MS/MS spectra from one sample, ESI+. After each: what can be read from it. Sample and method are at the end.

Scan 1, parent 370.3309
strong (>30%): 88.0762 [C4H10NO+] 309.2785 [C20H37O2+ (C2H7NO lost)]
medium (5-30%): 70.0658 [C4H8N+] 106.0866 [C4H12NO2+]
weak (<5%): 69.0705 83.0861 89.0796 268.2623 310.2816 370.3317 [C22H44NO3+ (precursor)]
Identity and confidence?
Likely the lipid FA 18:1 amide of diethanolamine (C22H43NO3, [M+H]+). Elutes at 21.1 min.

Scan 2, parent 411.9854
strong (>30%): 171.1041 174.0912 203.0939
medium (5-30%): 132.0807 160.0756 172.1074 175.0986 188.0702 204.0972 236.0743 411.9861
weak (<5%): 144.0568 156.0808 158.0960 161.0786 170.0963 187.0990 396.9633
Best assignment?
Tentative composition C14H15Cl3N3O3S+. The selected precursor is its M+2 isotope peak. Elutes at 21.9 min.

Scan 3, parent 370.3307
strong (>30%): 88.0762 [C4H10NO+] 309.2786 [C20H37O2+ (C2H7NO lost)]
medium (5-30%): 70.0658 [C4H8N+] 106.0866 [C4H12NO2+] 370.3312 [C22H44NO3+ (precursor)]
weak (<5%): 69.0705 89.0796 268.2629 310.2817
Which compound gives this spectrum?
Likely the lipid FA 18:1 amide of diethanolamine (C22H43NO3, [M+H]+). Elutes at 22.0 min.

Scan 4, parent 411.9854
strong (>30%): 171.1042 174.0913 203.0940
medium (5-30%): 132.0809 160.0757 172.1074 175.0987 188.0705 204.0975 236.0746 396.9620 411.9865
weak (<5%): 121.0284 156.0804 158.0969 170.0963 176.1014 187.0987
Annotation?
Tentative composition C14H15Cl3N3O3S+. The selected precursor is its M+2 isotope peak. Elutes at 22.8 min.

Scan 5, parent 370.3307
strong (>30%): 88.0762 [C4H10NO+] 309.2786 [C20H37O2+ (C2H7NO lost)]
medium (5-30%): 70.0658 [C4H8N+] 106.0866 [C4H12NO2+] 370.3311 [C22H44NO3+ (precursor)]
weak (<5%): 69.0705 83.0861 89.0796 268.2646 310.2819
Which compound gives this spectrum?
Likely the lipid FA 18:1 amide of diethanolamine (C22H43NO3, [M+H]+). Elutes at 23.3 min.

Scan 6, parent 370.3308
strong (>30%): 88.0762 [C4H10NO+] 309.2786 [C20H37O2+ (C2H7NO lost)]
medium (5-30%): 70.0658 [C4H8N+] 106.0866 [C4H12NO2+] 370.3319 [C22H44NO3+ (precursor)]
weak (<5%): 57.0707 69.0706 71.0862 73.0474 83.0861 91.0580 95.0860 97.1017 171.1041 203.0939 268.2632 285.0094 310.2822
Identity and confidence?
Likely the lipid FA 18:1 amide of diethanolamine (C22H43NO3, [M+H]+). Elutes at 25.8 min.

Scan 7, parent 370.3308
strong (>30%): 88.0761 [C4H10NO+] 309.2785 [C20H37O2+ (C2H7NO lost)]
medium (5-30%): 57.0706 [C4H9+] 69.0705 [C5H9+] 70.0658 [C4H8N+] 71.0862 [C5H11+] 73.0474 83.0860 [C6H11+] 85.1017 [C6H13+] 91.0578 97.1016 [C7H13+] 106.0865 [C4H12NO2+] 111.1169 [C8H15+] 125.1325 [C9H17+] 171.1040 203.0938 268.2632 285.0091
What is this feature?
Likely the lipid FA 18:1 amide of diethanolamine (C22H43NO3, [M+H]+). Elutes at 26.3 min.

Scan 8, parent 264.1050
strong (>30%): 220.0791 [C12H14NOS+ (C2H4O lost)] 264.1048 [C14H18NO2S+ (precursor)]
medium (5-30%): 171.1040 203.0936 205.0558 [C11H11NOS+•] 219.0708 221.0835 235.0655 236.0741 [C12H14NO2S+ (C2H4 lost)] 237.0451 249.0809
weak (<5%): 100.9792 152.1950 174.0912 186.0912 [C12H12NO+ (C2H6OS lost)] 220.0585
What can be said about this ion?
Ion C14H18NO2S+, likely [M+H]+ of C14H17NO2S; structure open. Likely class: Naphthalenes. This scan alone may not settle the call. Elutes at 27.1 min.
Possible structures for C14H17NO2S [M+H]+ (probability): ethyl (R)-5-(dimethylamino)naphthalene-1-sulfinate, CCOS(=O)c1cccc2c(N(C)C)cccc12, p=0.20; 5-ethylsulfonyl-N,N-dimethylnaphthalen-1-amine, CCS(=O)(=O)c1cccc2c(N(C)C)cccc12, p=0.05; not listed, p=0.75

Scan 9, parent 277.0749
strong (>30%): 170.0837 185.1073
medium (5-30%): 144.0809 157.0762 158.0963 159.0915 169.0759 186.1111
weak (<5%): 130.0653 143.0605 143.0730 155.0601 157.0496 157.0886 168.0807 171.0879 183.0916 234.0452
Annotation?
Reads as calcium adduct ion (CaC14H13N4+). Elutes at 27.4 min.

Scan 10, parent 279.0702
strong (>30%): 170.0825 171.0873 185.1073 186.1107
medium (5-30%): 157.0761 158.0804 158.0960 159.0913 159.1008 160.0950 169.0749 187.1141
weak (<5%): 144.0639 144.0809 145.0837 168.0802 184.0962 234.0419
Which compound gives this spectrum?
Unknown. Elutes at 27.7 min.

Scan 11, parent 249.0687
strong (>30%): 234.0454 249.0690 [C12H13N2O2S+ (precursor)]
medium (5-30%): 170.0837 [C11H10N2+•] 185.1073 [C12H13N2+ (O2S lost)] 233.0378 [C11H9N2O2S+ (CH4 lost)]
weak (<5%): 157.0757 158.0969 159.0916 161.0967 169.0758 [C11H9N2+ (CH4O2S lost)] 186.1110 201.1022 235.0509
Identity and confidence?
Ion C12H13N2O2S+, likely [M+H]+ of C12H12N2O2S; structure open. Elutes at 27.8 min.

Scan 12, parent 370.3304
strong (>30%): 88.0762 [C4H10NO+] 309.2786 [C20H37O2+ (C2H7NO lost)]
medium (5-30%): 69.0706 [C5H9+] 70.0658 [C4H8N+] 83.0861 [C6H11+] 106.0866 [C4H12NO2+] 370.3322 [C22H44NO3+ (precursor)]
weak (<5%): 57.0707 71.0861 85.1018 89.0797 95.0858 97.1016 109.1010 111.1173 125.1328 310.2819
Identity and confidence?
Likely the lipid FA 18:1 amide of diethanolamine (C22H43NO3, [M+H]+). Elutes at 27.9 min.

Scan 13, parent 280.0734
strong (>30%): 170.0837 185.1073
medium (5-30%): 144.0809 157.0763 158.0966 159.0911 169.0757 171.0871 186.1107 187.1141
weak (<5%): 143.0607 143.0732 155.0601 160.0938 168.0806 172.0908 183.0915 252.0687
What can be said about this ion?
By mass alone: 158.0966 C11H12N+, 157.0763 C10H9N2+, 144.0809 C10H10N+. Elutes at 29.3 min.

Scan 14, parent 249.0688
strong (>30%): 234.0454 249.0691 [C12H13N2O2S+ (precursor)]
medium (5-30%): 170.0839 [C11H10N2+•] 185.1073 [C12H13N2+ (O2S lost)] 233.0377 [C11H9N2O2S+ (CH4 lost)]
weak (<5%): 130.0654 [C9H8N+] 144.0808 150.0675 157.0763 [C10H9N2+ (C2H4O2S lost)] 159.0918 161.0959 [C11H13O+ (CN2OS lost)] 169.0757 [C11H9N2+ (CH4O2S lost)] 171.1044 185.0713 186.1109 193.1223 235.0522 236.0737
What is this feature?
Ion C12H13N2O2S+, likely [M+H]+ of C12H12N2O2S; structure open. Elutes at 29.5 min.

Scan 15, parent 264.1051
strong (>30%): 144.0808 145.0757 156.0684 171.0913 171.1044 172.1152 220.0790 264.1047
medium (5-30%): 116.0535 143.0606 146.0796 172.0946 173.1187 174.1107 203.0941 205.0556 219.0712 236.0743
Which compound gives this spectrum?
Composition C14H18NO2S+; not identified further. This scan alone may not settle the call. Elutes at 29.8 min.

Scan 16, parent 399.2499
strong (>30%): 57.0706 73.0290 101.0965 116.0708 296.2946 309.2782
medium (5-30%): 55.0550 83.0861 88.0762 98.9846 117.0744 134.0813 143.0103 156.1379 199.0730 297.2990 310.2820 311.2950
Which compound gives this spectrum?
Composition C18H40O7P+; not identified further. Elutes at 29.9 min.

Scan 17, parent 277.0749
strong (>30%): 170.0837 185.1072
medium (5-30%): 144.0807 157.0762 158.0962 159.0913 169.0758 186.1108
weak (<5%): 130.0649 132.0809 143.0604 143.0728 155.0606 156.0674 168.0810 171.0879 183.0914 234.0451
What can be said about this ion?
Reads as calcium adduct ion (CaC14H13N4+). Elutes at 30.0 min.

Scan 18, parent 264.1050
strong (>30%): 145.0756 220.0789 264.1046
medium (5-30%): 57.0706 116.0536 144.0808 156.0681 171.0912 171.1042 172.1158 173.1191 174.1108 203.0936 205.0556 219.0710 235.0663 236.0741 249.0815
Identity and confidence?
Losses from the precursor: C2H4 to 236.0741. By mass alone: 144.0808 C10H10N+, 57.0706 C4H9+. Elutes at 30.3 min.

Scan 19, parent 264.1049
strong (>30%): 220.0788 [C12H14NOS+ (C2H4O lost)] 264.1053 [C14H18NO2S+ (precursor)]
medium (5-30%): 57.0705 [C4H9+] 116.0532 [C5H10NS+] 144.0809 [C10H10N+] 145.0754 171.0914 171.1043 172.1154 173.1192 174.1111 203.0942 [C12H13NO2+•] 205.0560 [C11H11NOS+•] 207.0949 219.0707 235.0658 236.0740 [C12H14NO2S+ (C2H4 lost)] 249.0813
Which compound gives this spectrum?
Ion C14H18NO2S+, likely [M+H]+ of C14H17NO2S; structure open. Likely class: Naphthalenes. This scan alone may not settle the call. Elutes at 31.0 min.
Possible structures for C14H17NO2S [M+H]+ (probability): ethyl (R)-5-(dimethylamino)naphthalene-1-sulfinate, CCOS(=O)c1cccc2c(N(C)C)cccc12, p=0.20; 5-ethylsulfonyl-N,N-dimethylnaphthalen-1-amine, CCS(=O)(=O)c1cccc2c(N(C)C)cccc12, p=0.05; not listed, p=0.75

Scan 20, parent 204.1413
strong (>30%): 57.0706 [C4H9+] 116.0531 [C5H10NS+ (C5H12O lost)] 148.0790 [C6H14NOS+ (C4H8 lost)] 149.0233 204.1416 [C10H22NOS+ (precursor)]
medium (5-30%): 59.9909 [CH2NS+] 74.9905 [C2H3OS+] 88.1126 [C5H14N+] 144.1747 [C9H22N+ (COS lost)] 161.0959 172.1154 [C9H18NS+ (CH4O lost)] 188.0528
weak (<5%): 132.0806 149.0823 156.0807 162.0997 187.0988 189.0562
What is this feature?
Ion C10H22NOS+, likely [M+H]+ of C10H21NOS; structure open. Likely class: Organonitrogen compounds. Elutes at 32.1 min.
Possible structures for C10H21NOS [M+H]+ (probability): O-methyl N,N-dibutylcarbamothioate, CCCCN(CCCC)C(=S)OC, p=0.52; not listed, p=0.48

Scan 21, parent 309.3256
strong (>30%): 309.3261 [C20H41N2+ (precursor)]
medium (5-30%): 57.0454 [C2H5N2+] 69.0705 [C5H9+] 167.9935 292.2998 [C20H38N+ (NH3 lost)]
weak (<5%): 55.0549 [C4H7+] 57.0706 [C4H9+] 71.0861 [C5H11+] 83.0860 [C6H11+] 85.1017 [C6H13+] 97.1016 [C7H13+] 109.1014 [C8H13+] 111.1169 [C8H15+] 124.1124 [C8H14N+] 125.1326 [C9H17+] 236.0739 292.1186 293.3021
Identity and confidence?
Ion C20H41N2+, likely [M+H]+ of C20H40N2; structure open. Elutes at 36.1 min.

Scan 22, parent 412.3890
strong (>30%): 296.2946 [C19H38NO+] 341.3524 [C21H45N2O+ (C3H5NO lost)]
medium (5-30%): 129.1024 [C6H13N2O+] 297.2980
weak (<5%): 86.0970 95.0862 103.1232 174.1600 342.3557 367.3318 412.3907 [C24H50N3O2+ (precursor)]
Which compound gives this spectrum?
Tentative composition C24H50N3O2+. Elutes at 36.4 min.

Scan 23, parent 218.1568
strong (>30%): 190.1260 [C9H20NOS+ (C2H4 lost)]
medium (5-30%): 57.0706 [C4H9+] 116.0530 [C5H10NS+] 130.1591 [C8H20N+ (C3H4OS lost)] 134.0634 [C5H12NOS+ (C6H12 lost)] 156.1384 [C9H18NO+ (C2H6S lost)] 174.0134 191.1292 218.1573 [C11H24NOS+ (precursor)]
weak (<5%): 59.9909 74.0970 100.0762 102.1284 141.0003 158.1903 [C10H24N+ (COS lost)] 162.0945 172.1155 [C9H18NS+ (C2H6O lost)] 203.0765
Annotation?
[M+H]+ of C11H23NOS; best candidate, uncertain: O-ethyl N,N-dibutylcarbamothioate, CCCCN(CCCC)C(=S)OCC. Likely class: Organonitrogen compounds. Elutes at 36.5 min.
Possible structures for C11H23NOS [M+H]+ (probability): O-ethyl N,N-dibutylcarbamothioate, CCCCN(CCCC)C(=S)OCC, p=0.59; Butylate, CCSC(=O)N(CC(C)C)CC(C)C, p=0.09; O-ethyl N,N-bis(2-methylpropyl)carbamothioate, CCOC(=S)N(CC(C)C)CC(C)C, p=0.04; S-ethyl N,N-dibutylcarbamothioate, CCCCN(CCCC)C(=O)SCC, p=0.04; not listed, p=0.24

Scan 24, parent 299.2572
strong (>30%): 57.0706 [C4H9+] 67.0548 [C5H7+] 69.0705 [C5H9+] 71.0861 [C5H11+] 81.0704 [C6H9+] 83.0860 [C6H11+] 95.0860 [C7H11+] 97.1016 [C7H13+] 109.1014 [C8H13+] 123.1169 [C9H15+] 141.1273 [C9H17O+] 281.0505
medium (5-30%): 85.1017 [C6H13+] 111.1170 [C8H15+] 137.1324 [C10H17+] 155.1429 [C10H19O+] 245.2256 283.0275
Identity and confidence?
Ion C18H35O3+, likely [M+H]+ of C18H34O3; structure open. Likely class: Fatty Acyls. Elutes at 36.6 min.
Possible structures for C18H34O3 [M+H]+ (probability): 9-Oxooctadecanoic acid, CCCCCCCCCC(=O)CCCCCCCC(=O)O, p=0.46; 10-Oxooctadecanoic acid, CCCCCCCCC(=O)CCCCCCCCC(=O)O, p=0.05; FA 18:1+1O, CCCCCCCCC1OC1CCCCCCCC(=O)O, p=0.04; not listed, p=0.45

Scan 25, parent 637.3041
strong (>30%): 337.0233 [C11H15O8P2+] 393.0859 [C15H23O8P2+] 469.1172 [C21H27O8P2+] 525.1802 [C25H35O8P2+] 581.2427 [C29H43O8P2+ (C4H8 lost)]
medium (5-30%): 57.0706 [C4H9+] 83.0496 [C5H7O+] 147.1169 [C11H15+] 239.0468 [C11H12O4P+] 295.1106 [C15H20O4P+] 413.0567 [C17H19O8P2+] 526.1835 582.2458
weak (<5%): 91.0547 227.0459 338.0264 394.0901 470.1236
Which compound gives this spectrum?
Tentative composition C33H51O8P2+. Elutes at 39.1 min.
Possible structures for C33H50O8P2 [M+H]+ (probability): CC(C)(C)c1ccc(OP2(=O)OCC3(CO2)COP(=O)(Oc2ccc(C(C)(C)C)cc2C(C)(C)C)OC3)c(C(C)(C)C)c1, p=0.28; not listed, p=0.72

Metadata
Source given for the study: environmental samples
Method: carbonyl derivatization
Project: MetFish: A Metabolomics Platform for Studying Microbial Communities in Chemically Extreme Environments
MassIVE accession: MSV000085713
